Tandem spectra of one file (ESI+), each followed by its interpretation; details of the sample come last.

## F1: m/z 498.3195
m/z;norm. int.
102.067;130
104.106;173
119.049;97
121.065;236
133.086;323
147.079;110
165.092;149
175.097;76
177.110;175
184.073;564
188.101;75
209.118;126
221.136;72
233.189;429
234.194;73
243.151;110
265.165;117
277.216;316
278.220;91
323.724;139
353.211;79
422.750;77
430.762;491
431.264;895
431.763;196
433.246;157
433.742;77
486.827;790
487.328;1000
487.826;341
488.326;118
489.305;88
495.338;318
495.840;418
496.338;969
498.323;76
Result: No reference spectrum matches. Formula: undetermined. Small ions: 165.092 C10H13O2+, 121.065 C8H9O+, 104.106 C5H14NO+. Observed at 482 s.

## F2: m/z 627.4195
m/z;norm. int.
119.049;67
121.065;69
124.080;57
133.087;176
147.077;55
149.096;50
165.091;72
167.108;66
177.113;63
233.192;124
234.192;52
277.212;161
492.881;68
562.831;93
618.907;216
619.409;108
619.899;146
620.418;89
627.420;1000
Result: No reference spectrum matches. Formula: undetermined. Small ions: 149.096 C10H13O+, 133.087 C6H13O3+. Observed at 477 s.

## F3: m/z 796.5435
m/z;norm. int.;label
119.052;12;
121.065;44;C8H9O+
122.068;9;
131.071;32;C6H11O3+
133.086;116;C6H13O3+
135.078;10;
147.082;54;
148.084;9;
149.095;26;C10H13O+
150.066;9;
159.116;12;
163.111;23;C11H15O+
164.922;16;
165.090;51;C10H13O2+
175.095;9;
177.112;50;C8H17O4+
191.106;18;C12H15O2+
193.121;10;
209.115;16;
221.143;10;
231.177;12;
233.190;215;C16H25O+
234.193;48;
255.159;9;C14H23O4+
259.207;22;C18H27O+
275.235;12;C19H31O+
277.216;162;C18H29O2+
278.219;32;
485.285;9;
779.508;61;
780.526;35;
781.525;13;
796.544;1000;precursor
Result: Ion C40H78NO14+, likely [M+NH4]+ of C40H74O14; structure open. Observed at 485 s.
Candidates for C40H74O14 [M+NH4]+, with the chance of each: Triton X-100.13, CC(C)(C)CC(C)(C)c1ccc(OCCOCCOCCOCCOCCOCCOCCOCCOCCOCCOCCOCCOCCO)cc1, p=0.46; CCCCCCCCc1ccc(OCCOCCOCCOCCOCCOCCOCCOCCOCCOCCOCCOCCOCCO)cc1, p=0.13; none of these, p=0.41

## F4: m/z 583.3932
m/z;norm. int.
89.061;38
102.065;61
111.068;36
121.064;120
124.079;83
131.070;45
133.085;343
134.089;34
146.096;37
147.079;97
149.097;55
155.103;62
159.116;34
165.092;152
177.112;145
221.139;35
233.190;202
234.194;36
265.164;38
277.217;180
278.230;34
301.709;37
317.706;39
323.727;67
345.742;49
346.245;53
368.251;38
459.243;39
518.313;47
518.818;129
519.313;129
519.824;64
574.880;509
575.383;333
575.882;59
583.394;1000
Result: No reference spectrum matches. Formula: undetermined. Small ions: 165.092 C10H13O2+, 159.116 C12H15+, 146.096 C10H12N+, 131.070 C6H11O3+, 102.065 C3H8N3O+. Observed at 478 s.

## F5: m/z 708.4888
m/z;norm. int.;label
103.053;8;
121.064;29;C8H9O+
122.064;10;
133.085;51;C6H13O3+
136.083;7;
147.080;24;C10H11O+
149.097;25;C10H13O+
150.068;7;
163.108;10;
165.090;26;C10H13O2+
173.095;7;C12H13O+
175.096;8;C8H15O4+
177.112;37;C8H17O4+
209.118;14;C12H17O3+
231.172;6;
233.190;102;C16H25O+
234.193;18;
265.168;8;
277.215;81;C18H29O2+
278.217;10;
321.245;7;
353.219;11;C19H31NO5+•
579.334;9;C28H51O12+
691.464;76;C36H67O12+ (loss of NH3)
692.462;34;
693.477;13;
708.489;1000;precursor
Result: Tentatively Octoxynol-11, CC(C)(C)CC(C)(C)c1ccc(OCCOCCOCCOCCOCCOCCOCCOCCOCCOCCOCCO)cc1 (C36H66O12, [M+NH4]+). Observed at 487 s.
Candidates for C36H66O12 [M+NH4]+, with the chance of each: Octoxynol-11, CC(C)(C)CC(C)(C)c1ccc(OCCOCCOCCOCCOCCOCCOCCOCCOCCOCCOCCO)cc1, p=0.50; CCCCCCCCc1ccc(OCCOCCOCCOCCOCCOCCOCCOCCOCCOCCOCCO)cc1, p=0.11; none of these, p=0.39

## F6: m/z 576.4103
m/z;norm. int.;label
121.062;34;
133.083;78;
135.080;36;C9H11O+
147.080;105;C10H11O+
149.092;31;
159.117;39;C12H15+
163.110;48;
165.090;35;C10H13O2+
166.095;46;
177.115;65;C11H15NO+•
221.135;35;
233.188;216;
234.189;82;
277.214;149;C18H29O2+ (piece *CCOCCOc1ccc(C(C)(C)CC(C)(C)C)cc1)
278.216;44;
304.911;31;
309.186;35;C21H25O2+
321.239;30;
447.256;172;C22H39O9+ (piece *c1ccc(OCCOCCOCCOCCOCCOCCOCCOCCO)cc1)
515.354;36;
559.382;544;C30H55O9+ (loss of NH3)
560.386;156;
561.389;36;
576.409;1000;precursor
Result: Likely Anapoe-X-114, CC(C)(C)CC(C)(C)c1ccc(OCCOCCOCCOCCOCCOCCOCCOCCO)cc1 (C30H54O9, [M+NH4]+). Likely class: Benzene and substituted derivatives. Observed at 491 s.
Candidates for C30H54O9 [M+NH4]+, with the chance of each: Anapoe-X-114, CC(C)(C)CC(C)(C)c1ccc(OCCOCCOCCOCCOCCOCCOCCOCCO)cc1, p=0.73; CCCCCCCCc1ccc(OCCOCCOCCOCCOCCOCCOCCOCCO)cc1, p=0.04; none of these, p=0.23

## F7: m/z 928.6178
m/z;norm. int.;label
117.089;44;
121.066;57;
131.068;59;
133.085;133;C6H13O3+
134.092;36;
147.080;72;C10H11O+
149.098;39;
165.091;36;C10H13O2+
175.096;47;C8H15O4+
177.112;83;C8H17O4+
193.117;36;
219.122;31;C10H19O5+
233.190;294;C16H25O+
234.193;48;
277.216;175;C18H29O2+
278.220;80;
321.239;34;
459.242;47;C19H39O12+
518.323;45;
911.602;66;
928.620;1000;precursor
Result: Ion C46H90NO17+, likely [M+NH4]+ of C46H86O17; structure open. Observed at 481 s.
Candidates for C46H86O17 [M+NH4]+, with the chance of each: CC(C)(C)CC(C)(C)c1ccc(OCCOCCOCCOCCOCCOCCOCCOCCOCCOCCOCCOCCOCCOCCOCCOCCO)cc1, p=0.27; CCCCCCCCc1ccc(OCCOCCOCCOCCOCCOCCOCCOCCOCCOCCOCCOCCOCCOCCOCCOCCO)cc1, p=0.13; none of these, p=0.60

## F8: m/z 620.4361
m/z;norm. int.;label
119.048;33;
121.063;71;
122.070;20;
131.069;16;
133.086;78;C6H13O3+
147.078;62;
149.097;24;
163.111;26;C11H15O+
165.087;41;
166.093;20;
177.113;35;C8H17O4+
191.101;19;
221.141;19;
231.178;19;
233.190;129;C16H25O+
234.190;36;
259.203;20;
277.215;95;C18H29O2+
309.194;18;
321.239;21;
491.281;24;
515.347;20;
559.394;16;
603.410;302;C32H59O10+ (loss of NH3)
604.411;40;
605.424;14;
620.436;1000;precursor
Result: Ion formula probably C32H62NO10+. The call may need more than this one scan. Observed at 489 s.
Candidates for C32H58O10 [M+NH4]+, with the chance of each: Igepal CA, CC(C)(C)CC(C)(C)c1ccc(OCCOCCOCCOCCOCCOCCOCCOCCOCCO)cc1, p=0.37; CCCCCCCCc1ccc(OCCOCCOCCOCCOCCOCCOCCOCCOCCO)cc1, p=0.08; none of these, p=0.55

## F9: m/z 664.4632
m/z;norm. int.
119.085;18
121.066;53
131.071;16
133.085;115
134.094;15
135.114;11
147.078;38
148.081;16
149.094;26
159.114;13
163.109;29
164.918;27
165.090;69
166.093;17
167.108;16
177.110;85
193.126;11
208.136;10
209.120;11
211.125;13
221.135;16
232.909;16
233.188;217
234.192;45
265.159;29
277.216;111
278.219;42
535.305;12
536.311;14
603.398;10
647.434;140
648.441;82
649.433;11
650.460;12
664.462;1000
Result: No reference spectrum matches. Formula: undetermined. Neutral losses: NH3 to 647.434. Small ions: 131.071 C6H11O3+, 119.085 C9H11+. Observed at 488 s.

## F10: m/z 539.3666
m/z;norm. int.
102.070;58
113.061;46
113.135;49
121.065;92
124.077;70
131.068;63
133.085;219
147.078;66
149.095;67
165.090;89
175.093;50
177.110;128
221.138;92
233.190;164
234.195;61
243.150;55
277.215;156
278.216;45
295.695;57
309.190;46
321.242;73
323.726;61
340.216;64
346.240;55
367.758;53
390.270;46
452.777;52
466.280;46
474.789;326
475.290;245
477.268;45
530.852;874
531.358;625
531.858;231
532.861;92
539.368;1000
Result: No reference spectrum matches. Formula: undetermined. Small ions: 121.065 C8H9O+, 113.061 C6H9O2+. Observed at 478 s.

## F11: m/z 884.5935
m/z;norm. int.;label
117.092;13;C6H13O2+
119.049;30;C8H7O+
121.064;35;C8H9O+
131.074;25;
133.085;131;C6H13O3+
135.082;11;
147.079;42;C10H11O+
149.095;35;C10H13O+
163.111;19;C11H15O+
165.091;63;C10H13O2+
173.094;15;
175.099;14;
177.109;71;
192.110;22;
193.119;22;
207.132;11;
209.118;15;C12H17O3+
211.132;24;C12H19O3+
231.171;18;
233.189;209;C16H25O+
234.193;35;
235.196;12;
247.203;16;
259.203;14;
260.209;13;
275.234;16;
277.215;168;C18H29O2+
278.221;64;
321.239;25;
353.219;12;
867.557;39;
868.577;24;
884.594;1000;precursor
Result: Ion formula probably C44H86NO16+. Observed at 483 s.
Candidates for C44H82O16 [M+NH4]+, with the chance of each: CC(C)(C)CC(C)(C)c1ccc(OCCOCCOCCOCCOCCOCCOCCOCCOCCOCCOCCOCCOCCOCCOCCO)cc1, p=0.42; CCCCCCCCc1ccc(OCCOCCOCCOCCOCCOCCOCCOCCOCCOCCOCCOCCOCCOCCOCCO)cc1, p=0.12; none of these, p=0.46

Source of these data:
Species: Homo sapiens
Acquired on: maXis
Study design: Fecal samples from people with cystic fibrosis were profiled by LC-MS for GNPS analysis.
Clinical group: cystic fibrosis
Material: feces
Dataset: CF Fecal study
Repository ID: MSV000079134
